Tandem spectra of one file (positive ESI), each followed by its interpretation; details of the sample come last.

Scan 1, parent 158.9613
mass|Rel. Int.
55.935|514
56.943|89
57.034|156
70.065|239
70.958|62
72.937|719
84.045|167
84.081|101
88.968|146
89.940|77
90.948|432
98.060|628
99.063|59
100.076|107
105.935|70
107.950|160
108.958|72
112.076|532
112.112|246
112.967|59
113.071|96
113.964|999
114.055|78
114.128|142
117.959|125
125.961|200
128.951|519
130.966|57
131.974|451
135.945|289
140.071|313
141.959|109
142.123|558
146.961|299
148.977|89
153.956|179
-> Reads as inorganic or metal-containing ion. It comes off at 0.5 min.

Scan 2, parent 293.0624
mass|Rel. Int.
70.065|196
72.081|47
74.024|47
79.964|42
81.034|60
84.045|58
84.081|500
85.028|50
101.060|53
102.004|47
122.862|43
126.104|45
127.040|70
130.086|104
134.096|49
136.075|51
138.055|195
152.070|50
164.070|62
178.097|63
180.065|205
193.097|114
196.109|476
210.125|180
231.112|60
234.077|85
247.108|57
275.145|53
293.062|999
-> By mass alone: 127.040 C6H7O3+, 101.060 C5H9O2+, 85.028 C4H5O2+, 84.081 C5H10N+, 84.045 C4H6NO+, 81.034 C5H5O+, 74.024 C2H4NO2+, 72.081 C4H10N+, 70.065 C4H8N+. It comes off at 0.6 min.

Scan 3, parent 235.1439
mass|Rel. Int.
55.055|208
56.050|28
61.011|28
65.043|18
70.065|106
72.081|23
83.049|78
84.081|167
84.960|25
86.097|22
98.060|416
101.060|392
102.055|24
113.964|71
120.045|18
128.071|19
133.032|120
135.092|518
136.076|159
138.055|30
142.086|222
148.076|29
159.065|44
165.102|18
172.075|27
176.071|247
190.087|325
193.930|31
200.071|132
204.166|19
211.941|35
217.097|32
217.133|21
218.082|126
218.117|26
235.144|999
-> Tentative composition C13H19N2O2+. The call may need more than this one scan. It comes off at 0.5 min.
Assigned peaks: 55.055: C4H7+ (loss of C9H12N2O2); 56.050: C3H6N+ (loss of C10H13NO2); 70.065: C4H8N+ (loss of C9H11NO2); 72.081: C4H10N+ (loss of C9H9NO2); 83.049: C5H7O+ (loss of C8H12N2O); 84.081: C5H10N+ (loss of C8H9NO2); 86.097: C5H12N+ (loss of C8H7NO2); 98.060: C5H8NO+ (loss of C8H11NO); 101.060: C5H9O2+ (loss of C8H10N2); 102.055: C4H8NO2+ (loss of C9H11N); 135.092: C8H11N2+ (loss of C5H8O2); 136.076: C8H10NO+ (loss of C5H9NO); 138.055: C7H8NO2+ (loss of C6H11N); 142.086: C7H12NO2+ (loss of C6H7N); 148.076: C9H10NO+ (loss of C4H9NO); 172.075: C11H10NO+ (loss of C2H9NO); 176.071: C10H10NO2+ (loss of C3H9N); 190.087: C11H12NO2+ (loss of C2H7N); 217.133: C13H17N2O+ (loss of H2O); 218.117: C13H16NO2+ (loss of NH3); 235.144: C13H19N2O2+ precursor

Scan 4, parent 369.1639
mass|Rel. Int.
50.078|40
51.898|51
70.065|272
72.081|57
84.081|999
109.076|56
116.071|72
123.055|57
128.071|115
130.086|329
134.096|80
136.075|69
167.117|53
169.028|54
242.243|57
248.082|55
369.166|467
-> By mass alone: 134.096 C9H12N+, 116.071 C5H10NO2+, 109.076 C6H9N2+, 84.081 C5H10N+, 72.081 C4H10N+, 70.065 C4H8N+. Tentative formulas, best first: C11H26N6O6P+ 0.11; C17H25N2O7+ 0.11. It comes off at 0.5 min.

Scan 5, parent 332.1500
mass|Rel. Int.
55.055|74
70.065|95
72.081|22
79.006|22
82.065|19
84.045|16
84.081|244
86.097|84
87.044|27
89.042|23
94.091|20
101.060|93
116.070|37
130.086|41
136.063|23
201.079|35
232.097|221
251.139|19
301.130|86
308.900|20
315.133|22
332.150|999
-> Tentative composition C18H22NO5+. It comes off at 0.5 min.
Assigned peaks: 55.055: C4H7+; 70.065: C4H8N+; 72.081: C4H10N+; 82.065: C5H8N+; 84.045: C4H6NO+; 84.081: C5H10N+; 86.097: C5H12N+; 87.044: C4H7O2+; 101.060: C5H9O2+; 116.070: C5H10NO2+; 130.086: C6H12NO2+; 201.079: C12H11NO2+•; 232.097: C13H14NO3+ (loss of C5H8O2); 301.130: C17H19NO4+•; 332.150: C18H22NO5+ precursor

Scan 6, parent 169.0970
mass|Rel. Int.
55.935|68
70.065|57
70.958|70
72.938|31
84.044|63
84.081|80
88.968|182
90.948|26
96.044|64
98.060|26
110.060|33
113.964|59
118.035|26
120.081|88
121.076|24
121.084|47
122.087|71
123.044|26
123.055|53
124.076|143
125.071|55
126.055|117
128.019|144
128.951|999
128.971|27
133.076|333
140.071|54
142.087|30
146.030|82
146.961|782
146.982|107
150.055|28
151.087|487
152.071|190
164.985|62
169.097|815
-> Tentative composition C8H13N2O2+. Some main peaks are unassigned, so the spectrum may be mixed. It comes off at 0.5 min.

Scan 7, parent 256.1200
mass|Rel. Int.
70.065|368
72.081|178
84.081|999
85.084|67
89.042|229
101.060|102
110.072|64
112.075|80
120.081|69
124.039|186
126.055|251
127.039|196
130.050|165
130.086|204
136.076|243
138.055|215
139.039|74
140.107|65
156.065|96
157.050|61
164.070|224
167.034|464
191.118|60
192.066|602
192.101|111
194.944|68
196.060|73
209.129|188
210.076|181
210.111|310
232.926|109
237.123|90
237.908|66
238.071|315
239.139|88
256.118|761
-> By mass alone: 136.076 C8H10NO+, 120.081 C8H10N+, 84.081 C5H10N+, 72.081 C4H10N+, 70.065 C4H8N+. It comes off at 0.5 min.

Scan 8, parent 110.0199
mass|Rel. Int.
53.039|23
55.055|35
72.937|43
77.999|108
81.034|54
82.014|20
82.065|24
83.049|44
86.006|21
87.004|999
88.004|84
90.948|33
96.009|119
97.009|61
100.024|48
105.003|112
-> Reads as magnesium adduct ion (MgC2H4N3O+). It comes off at 0.6 min.

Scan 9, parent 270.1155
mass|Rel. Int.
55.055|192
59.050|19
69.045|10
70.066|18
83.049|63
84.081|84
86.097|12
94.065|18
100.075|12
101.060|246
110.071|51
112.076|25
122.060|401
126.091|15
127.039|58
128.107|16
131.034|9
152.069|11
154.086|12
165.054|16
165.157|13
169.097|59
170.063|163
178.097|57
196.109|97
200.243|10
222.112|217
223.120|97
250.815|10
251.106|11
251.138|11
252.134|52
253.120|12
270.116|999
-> Losses from the precursor: CH4S to 222.112. Tentative formulas, best first: C13H20NO3S+ 0.71. Top candidate: [M+H]+ of C13H19NO3S. If C13H20NO3S+: assigned ions: 222.112 C12H16NO3+, 170.063 C8H12NOS+, 128.107 C7H14NO+, 127.039 C6H7O3+, 122.060 C7H8NO+, 112.076 C6H10NO+, 101.060 C5H9O2+, 94.065 C6H8N+, 84.081 C5H10N+, 83.049 C5H7O+, 70.066 C4H8N+, 59.050 C3H7O+, 55.055 C4H7+. It comes off at 0.6 min.

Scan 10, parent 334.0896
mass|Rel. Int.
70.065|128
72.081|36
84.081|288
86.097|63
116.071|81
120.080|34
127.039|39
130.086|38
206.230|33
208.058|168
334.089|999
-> By mass alone: 130.086 C6H12NO2+, 127.039 C6H7O3+, 120.080 C8H10N+, 116.071 C5H10NO2+, 86.097 C5H12N+, 84.081 C5H10N+, 72.081 C4H10N+, 70.065 C4H8N+. Tentative formulas, best first: C14H17NNaO7+ 0.48. It comes off at 0.6 min.

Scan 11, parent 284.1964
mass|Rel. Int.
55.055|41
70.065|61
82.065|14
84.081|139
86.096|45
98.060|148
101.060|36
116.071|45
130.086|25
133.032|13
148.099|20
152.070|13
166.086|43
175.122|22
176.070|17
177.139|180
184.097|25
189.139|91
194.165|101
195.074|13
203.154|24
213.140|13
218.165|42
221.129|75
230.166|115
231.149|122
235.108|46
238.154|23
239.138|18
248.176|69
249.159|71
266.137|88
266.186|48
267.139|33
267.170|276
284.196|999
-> Tentative composition C14H26N3O3+. This scan alone may not settle the call. It comes off at 0.5 min.
Assigned peaks: 55.055: C4H7+; 70.065: C4H8N+; 82.065: C5H8N+; 84.081: C5H10N+; 86.096: C5H12N+ (loss of C9H14N2O3); 98.060: C5H8NO+ (loss of C9H18N2O2); 101.060: C5H9O2+ (loss of C9H17N3O); 116.071: C5H10NO2+ (loss of C9H16N2O); 130.086: C6H12NO2+ (loss of C8H14N2O); 152.070: C8H10NO2+ (loss of C6H16N2O); 166.086: C9H12NO2+ (loss of C5H14N2O); 177.139: C11H17N2+ (loss of C3H9NO3); 184.097: C9H14NO3+ (loss of C5H12N2); 189.139: C12H17N2+ (loss of C2H9NO3); 194.165: C11H20N3+ (loss of C3H6O3); 203.154: C13H19N2+ (loss of CH7NO3); 218.165: C13H20N3+ (loss of CH6O3); 221.129: C12H17N2O2+ (loss of C2H9NO); 230.166: C14H20N3+ (loss of 3 H2O); 231.149: C14H19N2O+ (loss of 2 H2O + NH3); 238.154: C12H20N3O2+ (loss of C2H6O); 239.138: C12H19N2O3+ (loss of C2H7N); 248.176: C14H22N3O+ (loss of 2 H2O); 249.159: C14H21N2O2+ (loss of H2O + NH3); 266.186: C14H24N3O2+ (loss of H2O); 267.170: C14H23N2O3+ (loss of NH3); 284.196: C14H26N3O3+ precursor

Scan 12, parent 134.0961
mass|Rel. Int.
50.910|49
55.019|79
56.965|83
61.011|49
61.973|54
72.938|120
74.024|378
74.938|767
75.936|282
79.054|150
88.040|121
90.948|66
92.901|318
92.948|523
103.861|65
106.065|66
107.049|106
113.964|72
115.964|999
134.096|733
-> Ion formula C9H12N+; adduct and structure open. This scan alone may not settle the call. Some main peaks are unassigned, so the spectrum may be mixed. It comes off at 0.6 min.

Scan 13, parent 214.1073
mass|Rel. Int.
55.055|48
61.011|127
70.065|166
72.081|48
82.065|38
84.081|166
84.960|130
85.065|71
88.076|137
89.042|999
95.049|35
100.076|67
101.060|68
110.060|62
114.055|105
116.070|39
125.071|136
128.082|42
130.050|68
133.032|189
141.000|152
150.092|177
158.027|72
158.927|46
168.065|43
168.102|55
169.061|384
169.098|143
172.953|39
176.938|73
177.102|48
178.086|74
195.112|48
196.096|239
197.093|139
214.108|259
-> Ion formula C10H16NO4+; adduct and structure open. This scan alone may not settle the call. Some main peaks are unassigned, so the spectrum may be mixed. It comes off at 0.6 min.

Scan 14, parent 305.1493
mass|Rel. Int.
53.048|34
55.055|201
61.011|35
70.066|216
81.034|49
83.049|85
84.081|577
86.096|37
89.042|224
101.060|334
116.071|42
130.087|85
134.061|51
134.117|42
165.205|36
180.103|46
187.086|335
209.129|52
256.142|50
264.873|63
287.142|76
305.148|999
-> Tentative composition C16H21N2O4+. This ion alone may not settle the call. It comes off at 0.5 min.
Assigned peaks: 55.055: C4H7+; 70.066: C4H8N+; 81.034: C5H5O+; 83.049: C5H7O+; 84.081: C5H10N+; 86.096: C5H12N+; 101.060: C5H9O2+; 116.071: C5H10NO2+ (loss of C11H11NO2); 130.087: C6H12NO2+ (loss of C10H9NO2); 134.061: C8H8NO+ (loss of C8H13NO3); 134.117: C6H16NO2+ (loss of C10H5NO2); 187.086: C11H11N2O+ (loss of C5H10O3); 209.129: C11H17N2O2+ (loss of C5H4O2); 305.148: C16H21N2O4+ precursor

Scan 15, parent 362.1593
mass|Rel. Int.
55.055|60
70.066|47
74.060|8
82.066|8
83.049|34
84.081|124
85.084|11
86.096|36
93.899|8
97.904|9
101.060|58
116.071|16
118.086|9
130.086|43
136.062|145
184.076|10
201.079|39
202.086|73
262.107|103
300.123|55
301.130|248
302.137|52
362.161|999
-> By mass alone: 116.071 C5H10NO2+, 86.096 C5H12N+, 84.081 C5H10N+, 83.049 C5H7O+, 70.066 C4H8N+, 55.055 C4H7+. It comes off at 0.5 min.

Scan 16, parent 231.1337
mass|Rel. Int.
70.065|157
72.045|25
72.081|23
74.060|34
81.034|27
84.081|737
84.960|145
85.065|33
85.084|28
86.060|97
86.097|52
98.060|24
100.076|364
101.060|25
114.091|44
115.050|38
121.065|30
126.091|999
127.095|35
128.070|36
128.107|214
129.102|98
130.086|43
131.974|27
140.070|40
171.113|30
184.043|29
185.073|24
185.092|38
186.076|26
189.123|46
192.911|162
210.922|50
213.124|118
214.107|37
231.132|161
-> [M+H]+ of C10H18N2O4, probably N,N'-Diacetyl-lysine, CC(=O)NCCCCC(NC(C)=O)C(=O)O. Likely class: Carboxylic acids and derivatives. It comes off at 0.5 min.
Chance of each structure for C10H18N2O4 [M+H]+: 0.73 N,N'-Diacetyl-lysine, CC(=O)NCCCCC(NC(C)=O)C(=O)O; 0.27 none of these
Assigned peaks: 70.065: C4H8N+ (loss of C6H11NO4); 84.081: C5H10N+ (loss of C5H9NO4); 86.060: C4H8NO+ (loss of C6H11NO3); 86.097: C5H12N+ (loss of C5H7NO4); 100.076: C5H10NO+ (loss of C5H9NO3); 114.091: C6H12NO+ (loss of C4H7NO3); 126.091: C7H12NO+ (loss of C3H7NO3); 128.107: C7H14NO+ (loss of C3H5NO3); 129.102: C6H13N2O+ (loss of C4H6O3); 130.086: C6H12NO2+ (loss of C4H7NO2); 189.123: C8H17N2O3+ (loss of C2H2O); 213.124: C10H17N2O3+ (loss of H2O); 231.132: C10H19N2O4+ precursor

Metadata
Source: Rattus norvegicus
Acquired on: Q Exactive
Preparation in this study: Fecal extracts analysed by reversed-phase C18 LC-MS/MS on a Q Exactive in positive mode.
Sample: treatment: prebiotic diet; material: feces
Project: ONR Primary - Rat - fecal
